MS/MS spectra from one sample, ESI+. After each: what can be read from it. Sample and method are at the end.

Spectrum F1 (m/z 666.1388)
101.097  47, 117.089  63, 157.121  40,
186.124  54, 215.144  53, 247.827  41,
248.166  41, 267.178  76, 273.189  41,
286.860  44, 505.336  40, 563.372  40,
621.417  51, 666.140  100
Reads as inorganic or metal-containing ion. A better scan would help confirm this. Eluted at 599 s.

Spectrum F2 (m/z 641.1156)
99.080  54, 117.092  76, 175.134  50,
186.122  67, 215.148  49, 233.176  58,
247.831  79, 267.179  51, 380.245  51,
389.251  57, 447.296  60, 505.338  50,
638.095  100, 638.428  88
Tentative composition C30H25O16+. A better scan would help confirm this. Some main peaks are unassigned, so the spectrum may be mixed. Eluted at 586 s.

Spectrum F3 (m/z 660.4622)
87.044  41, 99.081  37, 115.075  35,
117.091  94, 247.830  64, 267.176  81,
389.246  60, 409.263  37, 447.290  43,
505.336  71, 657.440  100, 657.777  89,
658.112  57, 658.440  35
Small ions: 117.091 C6H13O2+, 115.075 C6H11O2+, 87.044 C4H7O2+. Eluted at 600 s.

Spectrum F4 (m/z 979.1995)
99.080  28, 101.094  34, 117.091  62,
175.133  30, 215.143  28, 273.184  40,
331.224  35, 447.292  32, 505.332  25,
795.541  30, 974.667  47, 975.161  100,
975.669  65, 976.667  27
Small ions: 117.091 C6H13O2+. Eluted at 601 s.

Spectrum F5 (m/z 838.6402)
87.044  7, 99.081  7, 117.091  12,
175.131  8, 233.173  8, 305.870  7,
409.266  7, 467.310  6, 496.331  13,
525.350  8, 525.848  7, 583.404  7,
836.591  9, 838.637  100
Tentative composition C46H89NNaO10+. This ion alone may not settle the call. Eluted at 595 s.

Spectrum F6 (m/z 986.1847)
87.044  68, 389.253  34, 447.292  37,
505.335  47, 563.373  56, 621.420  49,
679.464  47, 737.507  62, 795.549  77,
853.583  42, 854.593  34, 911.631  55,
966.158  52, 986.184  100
Small ions: 87.044 C4H7O2+. Eluted at 603 s.

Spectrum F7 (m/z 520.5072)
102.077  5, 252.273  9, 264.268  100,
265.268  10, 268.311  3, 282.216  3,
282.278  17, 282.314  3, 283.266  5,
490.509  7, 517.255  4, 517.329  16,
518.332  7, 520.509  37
Ion formula C34H66NO2+; adduct and structure open. Likely class: Sphingolipids. A better scan would help confirm this. Eluted at 595 s.
Fragment ions: 520.509 C34H66NO2+ precursor; 282.278 C18H36NO+; 264.268 C18H34N+

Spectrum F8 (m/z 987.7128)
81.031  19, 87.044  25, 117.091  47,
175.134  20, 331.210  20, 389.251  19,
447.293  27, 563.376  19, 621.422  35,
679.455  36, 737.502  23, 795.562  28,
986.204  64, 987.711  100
Small ions: 117.091 C6H13O2+, 87.044 C4H7O2+. Eluted at 598 s.

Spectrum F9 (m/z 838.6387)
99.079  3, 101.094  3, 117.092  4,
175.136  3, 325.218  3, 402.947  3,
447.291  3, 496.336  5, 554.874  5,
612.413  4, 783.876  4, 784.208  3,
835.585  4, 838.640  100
Tentative composition C46H89NNaO10+. This ion alone may not settle the call. Eluted at 594 s.

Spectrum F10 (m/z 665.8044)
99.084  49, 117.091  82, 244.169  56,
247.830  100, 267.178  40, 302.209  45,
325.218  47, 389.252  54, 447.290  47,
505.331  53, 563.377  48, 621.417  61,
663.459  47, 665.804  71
Reads as inorganic or metal-containing ion. A better scan would help confirm this. Eluted at 598 s.

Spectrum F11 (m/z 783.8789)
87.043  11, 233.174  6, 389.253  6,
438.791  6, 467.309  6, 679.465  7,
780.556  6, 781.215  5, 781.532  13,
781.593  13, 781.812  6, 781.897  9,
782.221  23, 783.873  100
Small ions: 87.043 C4H7O2+. Eluted at 590 s.

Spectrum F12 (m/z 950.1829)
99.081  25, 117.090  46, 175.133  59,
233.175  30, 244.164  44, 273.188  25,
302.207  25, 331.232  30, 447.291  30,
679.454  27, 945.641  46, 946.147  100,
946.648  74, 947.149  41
Small ions: 99.081 C6H11O+. Eluted at 586 s.

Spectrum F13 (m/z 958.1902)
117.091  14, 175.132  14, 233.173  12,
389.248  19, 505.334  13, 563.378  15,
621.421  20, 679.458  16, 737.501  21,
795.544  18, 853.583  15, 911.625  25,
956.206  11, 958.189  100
Small ions: 117.091 C6H13O2+. Eluted at 585 s.

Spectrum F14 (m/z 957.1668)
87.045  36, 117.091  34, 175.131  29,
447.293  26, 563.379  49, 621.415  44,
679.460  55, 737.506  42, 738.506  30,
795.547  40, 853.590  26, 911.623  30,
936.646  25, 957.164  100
Small ions: 117.091 C6H13O2+. Eluted at 591 s.

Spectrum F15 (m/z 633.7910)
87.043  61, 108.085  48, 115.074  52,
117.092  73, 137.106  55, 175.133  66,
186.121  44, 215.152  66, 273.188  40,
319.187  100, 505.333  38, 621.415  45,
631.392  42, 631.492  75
Small ions: 137.106 C8H13N2+, 87.043 C4H7O2+. Eluted at 588 s.

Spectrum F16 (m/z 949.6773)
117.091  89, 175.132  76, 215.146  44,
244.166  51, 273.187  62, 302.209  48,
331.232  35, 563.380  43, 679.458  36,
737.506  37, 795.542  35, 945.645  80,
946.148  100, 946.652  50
Small ions: 117.091 C6H13O2+. Eluted at 588 s.

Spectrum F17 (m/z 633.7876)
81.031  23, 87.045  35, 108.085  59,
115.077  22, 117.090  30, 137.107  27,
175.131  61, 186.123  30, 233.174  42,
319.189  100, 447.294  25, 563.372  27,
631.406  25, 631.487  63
Small ions: 137.107 C8H13N2+. Eluted at 588 s.

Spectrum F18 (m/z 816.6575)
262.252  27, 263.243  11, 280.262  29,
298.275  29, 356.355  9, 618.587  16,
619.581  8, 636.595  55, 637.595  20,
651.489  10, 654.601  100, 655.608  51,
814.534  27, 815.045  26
Likely formula C46H89NO10 ([M+H]+, ion C46H90NO10+). Likely class: Sphingolipids. A better scan would help confirm this. Eluted at 593 s.
Fragment ions: 654.601 C40H80NO5+; 619.581 C44H75O+; 280.262 C18H34NO+; 262.252 C18H32N+

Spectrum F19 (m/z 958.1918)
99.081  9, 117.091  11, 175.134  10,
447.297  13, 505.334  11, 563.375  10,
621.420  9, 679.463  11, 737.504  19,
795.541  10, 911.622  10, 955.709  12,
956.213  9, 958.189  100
Small ions: 117.091 C6H13O2+, 99.081 C6H11O+. Eluted at 586 s.

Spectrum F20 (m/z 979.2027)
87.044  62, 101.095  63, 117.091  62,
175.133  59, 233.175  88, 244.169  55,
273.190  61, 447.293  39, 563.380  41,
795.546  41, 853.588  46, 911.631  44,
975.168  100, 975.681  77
Small ions: 117.091 C6H13O2+, 87.044 C4H7O2+. Eluted at 602 s.

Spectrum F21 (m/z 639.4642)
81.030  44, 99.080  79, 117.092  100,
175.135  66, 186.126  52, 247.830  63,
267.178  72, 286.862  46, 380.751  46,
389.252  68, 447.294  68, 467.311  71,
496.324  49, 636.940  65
Small ions: 99.080 C6H11O+. Eluted at 587 s.

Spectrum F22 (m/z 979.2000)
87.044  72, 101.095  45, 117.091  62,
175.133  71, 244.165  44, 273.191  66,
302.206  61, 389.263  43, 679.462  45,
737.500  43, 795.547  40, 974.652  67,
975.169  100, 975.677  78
Small ions: 87.044 C4H7O2+. Eluted at 602 s.

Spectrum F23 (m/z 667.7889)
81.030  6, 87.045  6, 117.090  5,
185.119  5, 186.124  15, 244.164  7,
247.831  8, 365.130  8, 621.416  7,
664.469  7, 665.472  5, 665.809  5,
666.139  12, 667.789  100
Reads as inorganic or metal-containing ion. A better scan would help confirm this. Eluted at 595 s.

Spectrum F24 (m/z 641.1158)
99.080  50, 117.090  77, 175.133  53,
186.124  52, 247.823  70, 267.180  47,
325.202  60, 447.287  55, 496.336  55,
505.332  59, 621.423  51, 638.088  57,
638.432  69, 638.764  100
Tentative composition C30H25O16+. A better scan would help confirm this. Some main peaks are unassigned, so the spectrum may be mixed. Eluted at 586 s.

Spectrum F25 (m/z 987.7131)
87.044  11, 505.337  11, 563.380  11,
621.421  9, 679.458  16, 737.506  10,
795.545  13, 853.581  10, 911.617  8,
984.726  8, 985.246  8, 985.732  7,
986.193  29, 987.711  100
Small ions: 87.044 C4H7O2+. Eluted at 600 s.

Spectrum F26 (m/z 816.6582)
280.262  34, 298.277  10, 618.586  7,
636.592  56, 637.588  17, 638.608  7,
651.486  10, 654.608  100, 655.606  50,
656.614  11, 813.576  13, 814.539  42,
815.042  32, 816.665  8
Ion formula C46H90NO10+; adduct and structure open. A better scan would help confirm this. Eluted at 592 s.

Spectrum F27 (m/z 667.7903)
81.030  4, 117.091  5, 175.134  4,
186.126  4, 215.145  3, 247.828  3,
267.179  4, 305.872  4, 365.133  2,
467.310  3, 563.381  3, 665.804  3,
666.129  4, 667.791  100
Reads as inorganic or metal-containing ion. A better scan would help confirm this. Eluted at 597 s.

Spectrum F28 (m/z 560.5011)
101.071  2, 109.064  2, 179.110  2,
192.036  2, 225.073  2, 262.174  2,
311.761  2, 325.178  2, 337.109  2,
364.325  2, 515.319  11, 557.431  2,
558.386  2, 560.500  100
Tentative composition C36H66NO3+. A better scan would help confirm this. Eluted at 595 s.

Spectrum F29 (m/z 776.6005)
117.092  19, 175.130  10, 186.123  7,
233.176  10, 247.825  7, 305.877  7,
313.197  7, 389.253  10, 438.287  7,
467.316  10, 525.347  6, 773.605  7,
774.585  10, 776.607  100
Unassigned. Eluted at 591 s.

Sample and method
Organism or sample type: Homo sapiens
Acquired on: maXis
This injection: material: feces
Study: Danone fermentation study
Tags: fecal, fermentation, fermented foods
Repository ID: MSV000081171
